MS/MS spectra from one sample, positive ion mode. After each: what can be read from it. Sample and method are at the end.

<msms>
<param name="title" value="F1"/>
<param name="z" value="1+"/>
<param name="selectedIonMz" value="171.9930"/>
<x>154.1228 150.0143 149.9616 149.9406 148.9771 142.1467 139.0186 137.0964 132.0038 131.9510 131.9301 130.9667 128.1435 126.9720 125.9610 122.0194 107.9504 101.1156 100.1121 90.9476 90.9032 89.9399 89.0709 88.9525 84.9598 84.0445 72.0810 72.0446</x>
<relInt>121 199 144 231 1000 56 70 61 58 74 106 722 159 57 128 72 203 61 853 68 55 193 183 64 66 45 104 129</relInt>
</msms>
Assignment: Likely inorganic or metal-containing ion. (p = 0.80). tR 0.1 min.

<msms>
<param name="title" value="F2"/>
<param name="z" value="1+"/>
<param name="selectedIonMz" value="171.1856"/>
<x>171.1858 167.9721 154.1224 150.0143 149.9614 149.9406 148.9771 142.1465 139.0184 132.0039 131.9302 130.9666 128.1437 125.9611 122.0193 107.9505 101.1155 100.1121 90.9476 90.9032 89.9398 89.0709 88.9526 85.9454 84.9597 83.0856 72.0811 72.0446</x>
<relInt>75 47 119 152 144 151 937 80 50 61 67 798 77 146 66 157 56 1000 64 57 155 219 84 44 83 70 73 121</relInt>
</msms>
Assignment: Likely formula C10H22N2 ([M+H]+, ion C10H23N2+). Much of the strong signal is not assigned to this ion. tR 0.2 min.

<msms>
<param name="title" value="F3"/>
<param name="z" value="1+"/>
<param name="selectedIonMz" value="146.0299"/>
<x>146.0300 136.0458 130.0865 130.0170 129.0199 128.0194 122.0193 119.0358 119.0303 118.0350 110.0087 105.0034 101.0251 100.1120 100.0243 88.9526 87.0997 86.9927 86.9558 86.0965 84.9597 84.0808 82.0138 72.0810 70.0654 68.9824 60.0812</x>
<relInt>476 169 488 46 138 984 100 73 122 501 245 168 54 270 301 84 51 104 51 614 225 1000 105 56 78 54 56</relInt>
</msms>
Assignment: Reads as magnesium adduct ion (MgC3H8NO4+). (p = 0.67). tR 0.2 min.

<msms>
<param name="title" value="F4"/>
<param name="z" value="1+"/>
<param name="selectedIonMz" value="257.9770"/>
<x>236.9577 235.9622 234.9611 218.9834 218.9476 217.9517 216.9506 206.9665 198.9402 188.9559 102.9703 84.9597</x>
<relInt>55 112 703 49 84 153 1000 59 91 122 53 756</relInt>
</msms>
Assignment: Likely inorganic or metal-containing ion. (p = 0.80). tR 0.2 min.

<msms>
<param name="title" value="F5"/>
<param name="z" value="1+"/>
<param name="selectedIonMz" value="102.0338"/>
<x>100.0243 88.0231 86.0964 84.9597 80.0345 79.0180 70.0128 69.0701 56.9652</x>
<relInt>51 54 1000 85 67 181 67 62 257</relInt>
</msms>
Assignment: Unknown. tR 0.2 min.

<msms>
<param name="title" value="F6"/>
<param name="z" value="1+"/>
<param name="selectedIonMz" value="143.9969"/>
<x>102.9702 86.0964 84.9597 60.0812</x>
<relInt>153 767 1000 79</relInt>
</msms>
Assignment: Likely inorganic or metal-containing ion. A better scan would help confirm this. (p = 0.78). tR 0.2 min.

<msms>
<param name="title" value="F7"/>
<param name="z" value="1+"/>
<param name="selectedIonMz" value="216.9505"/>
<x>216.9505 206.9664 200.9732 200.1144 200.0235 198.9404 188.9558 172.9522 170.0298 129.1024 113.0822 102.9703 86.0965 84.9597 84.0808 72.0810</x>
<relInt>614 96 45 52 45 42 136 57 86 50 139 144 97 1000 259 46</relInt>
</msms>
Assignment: Likely inorganic or metal-containing ion. A better scan would help confirm this. (p = 0.78). tR 0.2 min.

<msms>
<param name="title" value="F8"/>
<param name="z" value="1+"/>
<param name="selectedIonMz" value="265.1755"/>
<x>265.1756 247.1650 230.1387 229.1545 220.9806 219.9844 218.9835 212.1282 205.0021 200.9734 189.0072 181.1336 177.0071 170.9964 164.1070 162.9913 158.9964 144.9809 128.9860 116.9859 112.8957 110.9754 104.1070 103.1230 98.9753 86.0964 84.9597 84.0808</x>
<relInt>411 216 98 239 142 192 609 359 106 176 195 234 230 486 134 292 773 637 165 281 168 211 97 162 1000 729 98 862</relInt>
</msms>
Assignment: Best ion formula, uncertain: C11H25N2O5+. Much of the strong signal is not assigned to this ion. tR 0.2 min.

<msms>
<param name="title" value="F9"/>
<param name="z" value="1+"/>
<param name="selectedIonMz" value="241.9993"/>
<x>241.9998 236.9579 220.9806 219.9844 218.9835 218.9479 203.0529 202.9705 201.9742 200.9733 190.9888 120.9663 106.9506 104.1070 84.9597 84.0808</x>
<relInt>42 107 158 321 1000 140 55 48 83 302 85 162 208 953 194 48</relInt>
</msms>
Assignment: Likely inorganic or metal-containing ion. (p = 0.80). tR 0.2 min.

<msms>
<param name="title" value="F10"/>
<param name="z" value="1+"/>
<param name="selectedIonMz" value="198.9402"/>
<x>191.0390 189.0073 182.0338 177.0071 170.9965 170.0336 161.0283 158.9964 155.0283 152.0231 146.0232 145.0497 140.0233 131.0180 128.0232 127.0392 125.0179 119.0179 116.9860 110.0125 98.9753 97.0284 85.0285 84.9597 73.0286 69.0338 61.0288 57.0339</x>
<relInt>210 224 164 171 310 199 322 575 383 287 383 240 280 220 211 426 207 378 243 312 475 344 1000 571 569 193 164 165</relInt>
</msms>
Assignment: Not annotated. tR 0.2 min.

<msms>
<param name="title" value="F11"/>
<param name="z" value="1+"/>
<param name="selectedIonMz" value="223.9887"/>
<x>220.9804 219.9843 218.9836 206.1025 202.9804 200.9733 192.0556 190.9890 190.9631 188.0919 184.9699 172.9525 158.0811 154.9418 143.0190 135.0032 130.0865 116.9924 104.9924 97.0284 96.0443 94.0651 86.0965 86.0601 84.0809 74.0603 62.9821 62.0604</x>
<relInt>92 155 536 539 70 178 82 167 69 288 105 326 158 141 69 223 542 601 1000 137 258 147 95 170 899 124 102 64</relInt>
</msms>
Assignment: Likely inorganic or metal-containing ion. A better scan would help confirm this. (p = 0.78). tR 0.2 min.

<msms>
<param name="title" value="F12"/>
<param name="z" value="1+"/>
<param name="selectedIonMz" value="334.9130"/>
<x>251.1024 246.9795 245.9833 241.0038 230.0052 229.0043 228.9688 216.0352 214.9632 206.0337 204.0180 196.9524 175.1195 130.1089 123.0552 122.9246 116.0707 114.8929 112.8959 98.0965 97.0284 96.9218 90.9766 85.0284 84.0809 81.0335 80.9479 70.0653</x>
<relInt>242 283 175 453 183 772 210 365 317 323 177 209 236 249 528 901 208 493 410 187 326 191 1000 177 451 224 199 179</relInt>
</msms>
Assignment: Small ions: 123.0552 C6H7N2O+, 116.0707 C5H10NO2+, 98.0965 C6H12N+, 97.0284 C5H5O2+, 85.0284 C4H5O2+, 84.0809 C5H10N+, 81.0335 C5H5O+, 70.0653 C4H8N+. tR 0.2 min.

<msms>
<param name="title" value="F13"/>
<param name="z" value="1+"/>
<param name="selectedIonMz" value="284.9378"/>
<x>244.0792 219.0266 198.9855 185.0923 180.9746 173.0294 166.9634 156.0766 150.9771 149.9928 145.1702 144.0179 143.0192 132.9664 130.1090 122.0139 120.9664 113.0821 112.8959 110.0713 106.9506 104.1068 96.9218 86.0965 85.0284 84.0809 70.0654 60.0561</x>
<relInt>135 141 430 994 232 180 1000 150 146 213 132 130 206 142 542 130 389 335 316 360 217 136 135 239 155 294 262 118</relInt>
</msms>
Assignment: Likely inorganic or metal-containing ion. A better scan would help confirm this. (p = 0.78). tR 0.2 min.

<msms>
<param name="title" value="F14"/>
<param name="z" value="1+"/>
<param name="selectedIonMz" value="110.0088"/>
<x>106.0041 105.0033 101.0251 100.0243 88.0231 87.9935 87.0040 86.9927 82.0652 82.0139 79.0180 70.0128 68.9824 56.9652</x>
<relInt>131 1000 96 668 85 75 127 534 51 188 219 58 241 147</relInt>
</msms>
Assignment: Reads as magnesium adduct ion (MgC3H4NO2+). (p = 0.96). tR 0.3 min.

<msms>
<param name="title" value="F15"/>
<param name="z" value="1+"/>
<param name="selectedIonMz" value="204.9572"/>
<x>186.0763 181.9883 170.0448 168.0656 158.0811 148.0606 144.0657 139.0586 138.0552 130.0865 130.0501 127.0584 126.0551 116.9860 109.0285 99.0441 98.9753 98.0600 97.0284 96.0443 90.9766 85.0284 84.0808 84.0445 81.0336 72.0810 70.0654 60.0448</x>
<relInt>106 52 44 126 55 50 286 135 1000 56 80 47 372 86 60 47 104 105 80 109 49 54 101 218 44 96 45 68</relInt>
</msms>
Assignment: Likely inorganic or metal-containing ion. A better scan would help confirm this. (p = 0.78). tR 0.3 min.

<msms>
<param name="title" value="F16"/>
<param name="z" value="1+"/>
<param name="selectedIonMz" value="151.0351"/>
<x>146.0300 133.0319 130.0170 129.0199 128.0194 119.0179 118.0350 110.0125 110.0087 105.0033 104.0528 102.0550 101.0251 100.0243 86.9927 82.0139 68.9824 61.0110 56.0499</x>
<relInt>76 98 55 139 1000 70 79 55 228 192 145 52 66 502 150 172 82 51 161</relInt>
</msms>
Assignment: Reads as magnesium adduct ion (MgC5H7N2O2+). A better scan would help confirm this. (p = 0.77). tR 0.3 min.

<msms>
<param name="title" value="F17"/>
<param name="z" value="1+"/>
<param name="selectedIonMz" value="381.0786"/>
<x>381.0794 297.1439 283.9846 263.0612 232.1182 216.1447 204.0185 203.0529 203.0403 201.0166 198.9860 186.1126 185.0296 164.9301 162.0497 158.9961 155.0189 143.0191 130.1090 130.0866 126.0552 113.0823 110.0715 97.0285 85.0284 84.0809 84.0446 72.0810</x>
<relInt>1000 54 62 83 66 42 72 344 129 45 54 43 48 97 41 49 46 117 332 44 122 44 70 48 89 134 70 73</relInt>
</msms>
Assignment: Precursor loses C6H12O6 to 201.0166. Small ions: 130.0866 C6H12NO2+, 126.0552 C6H8NO2+, 113.0823 C4H9N4+, 110.0715 C5H8N3+, 97.0285 C5H5O2+, 85.0284 C4H5O2+, 84.0809 C5H10N+, 84.0446 C4H6NO+, 72.0810 C4H10N+. tR 0.3 min.

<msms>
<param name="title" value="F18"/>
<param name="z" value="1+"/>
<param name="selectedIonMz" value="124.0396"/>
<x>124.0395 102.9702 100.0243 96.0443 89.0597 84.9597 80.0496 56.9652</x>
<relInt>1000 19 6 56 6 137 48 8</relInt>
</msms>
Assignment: [M+H]+ of C6H5NO2, probably nicotinic acid, O=C(O)c1cccnc1. tR 0.3 min.

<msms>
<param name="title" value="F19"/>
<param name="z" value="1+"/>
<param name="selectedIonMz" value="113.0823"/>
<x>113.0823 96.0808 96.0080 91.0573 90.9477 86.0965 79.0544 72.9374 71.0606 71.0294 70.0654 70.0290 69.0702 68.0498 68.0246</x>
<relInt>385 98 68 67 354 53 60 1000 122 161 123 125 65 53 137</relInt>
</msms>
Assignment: Likely formula C4H8N4 ([M+H]+, ion C4H9N4+). tR 0.3 min.

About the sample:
Source: Homo sapiens
Mass spectrometer: Q Exactive
Preparation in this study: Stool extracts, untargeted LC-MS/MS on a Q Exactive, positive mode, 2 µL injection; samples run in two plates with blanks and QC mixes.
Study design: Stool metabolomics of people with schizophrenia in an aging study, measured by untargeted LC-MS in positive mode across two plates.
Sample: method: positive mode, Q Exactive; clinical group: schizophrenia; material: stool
Project: Schizophrenia and aging study
Tags: Metabolomics, Stool, LC/MS
